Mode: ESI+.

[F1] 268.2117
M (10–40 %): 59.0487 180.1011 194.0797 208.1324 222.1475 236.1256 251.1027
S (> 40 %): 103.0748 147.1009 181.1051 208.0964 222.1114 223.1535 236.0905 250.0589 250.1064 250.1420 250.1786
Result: Tentative composition C12H30NO5+. This scan alone may not settle the call. Retention 3.2 min.

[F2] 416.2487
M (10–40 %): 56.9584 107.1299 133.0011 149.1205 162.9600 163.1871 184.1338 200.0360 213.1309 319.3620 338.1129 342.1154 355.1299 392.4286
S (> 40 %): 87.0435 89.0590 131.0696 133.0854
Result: Tentative composition C17H38NO10+. This scan alone may not settle the call. Retention 3.1 min.

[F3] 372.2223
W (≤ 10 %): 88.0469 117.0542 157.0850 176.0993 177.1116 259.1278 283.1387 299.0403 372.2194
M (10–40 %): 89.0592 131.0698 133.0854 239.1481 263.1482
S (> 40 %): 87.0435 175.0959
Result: Ion C15H34NO9+, likely [M+NH4]+ of C15H30O9; structure open. Retention 2.8 min.
Assigned peaks: 87.0435 C4H7O2+ | 89.0592 C4H9O2+ | 131.0698 C6H11O3+ | 133.0854 C6H13O3+ | 157.0850 C8H13O3+ | 175.0959 C8H15O4+ | 177.1116 C8H17O4+ | 239.1481 C10H23O6+ | 263.1482 C12H23O6+ | 372.2194 precursor
Candidates for C15H30O9 [M+NH4]+, with the chance of each: O=C(O)CCOCCOCCOCCOCCOCCOCCO: 0.33 | something else: 0.67

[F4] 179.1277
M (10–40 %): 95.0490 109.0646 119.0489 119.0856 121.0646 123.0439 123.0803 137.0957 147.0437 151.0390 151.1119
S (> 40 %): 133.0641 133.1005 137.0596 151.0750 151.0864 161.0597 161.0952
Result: The ion is C8H19O4+. This scan alone may not settle the call. Retention 2.8 min.

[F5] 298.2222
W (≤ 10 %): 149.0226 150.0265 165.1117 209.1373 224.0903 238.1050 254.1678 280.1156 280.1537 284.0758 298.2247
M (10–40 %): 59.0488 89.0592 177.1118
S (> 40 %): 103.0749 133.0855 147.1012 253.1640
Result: Tentative composition C13H32NO6+. Retention 3.0 min.
Assigned peaks: 59.0488 C3H7O+ | 89.0592 C4H9O2+ | 103.0749 C5H11O2+ | 133.0855 C6H13O3+ | 147.1012 C7H15O3+ | 165.1117 C7H17O4+ | 209.1373 C9H21O5+ | 253.1640 C11H25O6+

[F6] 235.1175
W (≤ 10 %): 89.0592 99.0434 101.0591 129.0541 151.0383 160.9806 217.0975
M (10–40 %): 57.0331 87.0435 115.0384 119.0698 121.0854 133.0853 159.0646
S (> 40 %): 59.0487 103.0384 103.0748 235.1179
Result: Ion C10H19O6+, likely [M+H]+ of C10H18O6; structure open. Retention 2.2 min.
Assigned peaks: 57.0331 C3H5O+ | 59.0487 C3H7O+ | 87.0435 C4H7O2+ | 89.0592 C4H9O2+ | 99.0434 C5H7O2+ | 101.0591 C5H9O2+ | 103.0384 C4H7O3+ | 103.0748 C5H11O2+ | 115.0384 C5H7O3+ | 119.0698 C5H11O3+ | 121.0854 C5H13O3+ | 129.0541 C6H9O3+ | 133.0853 C6H13O3+ | 151.0383 C8H7O3+ | 159.0646 C7H11O4+ | 235.1179 precursor

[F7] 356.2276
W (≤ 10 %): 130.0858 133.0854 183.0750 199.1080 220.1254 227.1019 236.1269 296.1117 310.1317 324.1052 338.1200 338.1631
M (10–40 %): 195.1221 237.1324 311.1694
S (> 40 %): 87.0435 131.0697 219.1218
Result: Ion C15H34NO8+, likely [M+NH4]+ of C15H30O8; structure open. Retention 2.4 min.
Assigned peaks: 87.0435 C4H7O2+ | 131.0697 C6H11O3+ | 133.0854 C6H13O3+ | 195.1221 C8H19O5+ | 237.1324 C10H21O6+ | 311.1694 C13H27O8+
Candidates for C15H30O8 [M+NH4]+, with the chance of each: COCCOCCOCCOCCOCCOCCC(=O)OC: 0.16 | something else: 0.84

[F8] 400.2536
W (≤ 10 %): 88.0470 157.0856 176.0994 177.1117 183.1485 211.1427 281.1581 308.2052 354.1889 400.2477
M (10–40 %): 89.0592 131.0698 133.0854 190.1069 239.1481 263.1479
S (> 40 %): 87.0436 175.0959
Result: Tentative composition C17H38NO9+. Retention 2.8 min.
Assigned peaks: 87.0436 C4H7O2+ | 89.0592 C4H9O2+ | 131.0698 C6H11O3+ | 133.0854 C6H13O3+ | 157.0856 C8H13O3+ | 175.0959 C8H15O4+ | 190.1069 C8H16NO4+ | 239.1481 C10H23O6+ | 281.1581 C12H25O7+ | 308.2052 C14H30NO6+ | 400.2477 precursor

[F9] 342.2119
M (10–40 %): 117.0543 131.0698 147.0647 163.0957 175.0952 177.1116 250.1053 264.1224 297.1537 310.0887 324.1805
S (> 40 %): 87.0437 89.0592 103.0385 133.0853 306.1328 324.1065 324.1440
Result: Tentative composition C14H32NO8+. Retention 2.7 min.
Assigned peaks: 87.0437 C4H7O2+ | 89.0592 C4H9O2+ | 103.0385 C4H7O3+ | 117.0543 C5H9O3+ | 131.0698 C6H11O3+ | 133.0853 C6H13O3+ | 147.0647 C6H11O4+ | 163.0957 C7H15O4+ | 175.0952 C8H15O4+ | 177.1116 C8H17O4+ | 297.1537 C12H25O8+

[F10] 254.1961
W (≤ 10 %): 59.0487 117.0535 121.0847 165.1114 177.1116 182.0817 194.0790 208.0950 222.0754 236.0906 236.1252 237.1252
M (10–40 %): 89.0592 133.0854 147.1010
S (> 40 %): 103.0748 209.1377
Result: Ion C11H28NO5+, likely [M+NH4]+ of C11H24O5; structure open. Class: Organooxygen compounds. Retention 2.5 min.
Assigned peaks: 59.0487 C3H7O+ | 89.0592 C4H9O2+ | 103.0748 C5H11O2+ | 133.0854 C6H13O3+ | 165.1114 C7H17O4+ | 177.1116 C8H17O4+ | 209.1377 C9H21O5+
Candidates for C11H24O5 [M+NH4]+, with the chance of each: 1-[2-[2-(2-ethoxyethoxy)ethoxy]ethoxy]-2-methoxyethane, CCOCCOCCOCCOCCOC: 0.21 | something else: 0.79

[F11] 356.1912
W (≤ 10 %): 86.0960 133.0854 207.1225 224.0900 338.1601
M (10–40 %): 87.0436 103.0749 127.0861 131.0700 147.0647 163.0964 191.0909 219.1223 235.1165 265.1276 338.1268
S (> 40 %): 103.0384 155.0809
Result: Ion C14H30NO9+, likely [M+NH4]+ of C14H26O9; structure open. This scan alone may not settle the call. Retention 2.7 min.
Assigned peaks: 87.0436 C4H7O2+ | 103.0384 C4H7O3+ | 103.0749 C5H11O2+ | 131.0700 C6H11O3+ | 133.0854 C6H13O3+ | 147.0647 C6H11O4+ | 163.0964 C7H15O4+ | 191.0909 C8H15O5+ | 207.1225 C9H19O5+ | 219.1223 C10H19O5+ | 224.0900 C11H14NO4+ | 235.1165 C10H19O6+ | 265.1276 C11H21O7+
Candidates for C14H26O9 [M+NH4]+, with the chance of each: CCOC(=O)COCCOCCOCCOCCOCC(=O)O: 0.15 | something else: 0.85

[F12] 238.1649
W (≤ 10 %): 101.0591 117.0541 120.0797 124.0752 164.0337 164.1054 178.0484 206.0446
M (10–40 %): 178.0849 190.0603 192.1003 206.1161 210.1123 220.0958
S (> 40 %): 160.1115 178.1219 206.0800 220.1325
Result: No annotation. Retention 3.1 min.

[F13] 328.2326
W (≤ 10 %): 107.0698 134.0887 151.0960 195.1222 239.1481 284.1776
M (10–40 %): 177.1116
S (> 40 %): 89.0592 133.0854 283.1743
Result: [M+NH4]+ of C14H30O7; best candidate, uncertain: CCOCCOCCOCCOCCOCCOCCO. Class: Organooxygen compounds. Retention 2.6 min.
Assigned peaks: 89.0592 C4H9O2+ | 107.0698 C4H11O3+ | 133.0854 C6H13O3+ | 177.1116 C8H17O4+ | 195.1222 C8H19O5+ | 239.1481 C10H23O6+ | 283.1743 C12H27O7+
Candidates for C14H30O7 [M+NH4]+, with the chance of each: CCOCCOCCOCCOCCOCCOCCO: 0.63 | something else: 0.37

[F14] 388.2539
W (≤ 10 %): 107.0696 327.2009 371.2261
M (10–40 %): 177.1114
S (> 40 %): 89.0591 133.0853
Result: [M+NH4]+ of C16H34O9, probably Octaethylene glycol, OCCOCCOCCOCCOCCOCCOCCOCCO. Retention 3.2 min.
Assigned peaks: 89.0591 C4H9O2+ | 107.0696 C4H11O3+ | 133.0853 C6H13O3+ | 177.1114 C8H17O4+ | 327.2009 C14H31O8+ | 371.2261 C16H35O9+
Candidates for C16H34O9 [M+NH4]+, with the chance of each: Octaethylene glycol, OCCOCCOCCOCCOCCOCCOCCOCCO: 0.90 | something else: 0.10

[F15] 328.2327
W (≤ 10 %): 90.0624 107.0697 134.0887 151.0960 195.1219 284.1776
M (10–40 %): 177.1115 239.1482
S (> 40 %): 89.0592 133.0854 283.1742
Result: [M+NH4]+ of C14H30O7; best candidate, uncertain: CCOCCOCCOCCOCCOCCOCCO. Retention 2.6 min.
Assigned peaks: 89.0592 C4H9O2+ | 107.0697 C4H11O3+ | 133.0854 C6H13O3+ | 151.0960 C6H15O4+ | 177.1115 C8H17O4+ | 195.1219 C8H19O5+ | 239.1482 C10H23O6+ | 283.1742 C12H27O7+
Candidates for C14H30O7 [M+NH4]+, with the chance of each: CCOCCOCCOCCOCCOCCOCCO: 0.62 | something else: 0.38

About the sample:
Source given for the study: environmental samples
Mass spectrometer: LTQ Orbitrap Elite
Sample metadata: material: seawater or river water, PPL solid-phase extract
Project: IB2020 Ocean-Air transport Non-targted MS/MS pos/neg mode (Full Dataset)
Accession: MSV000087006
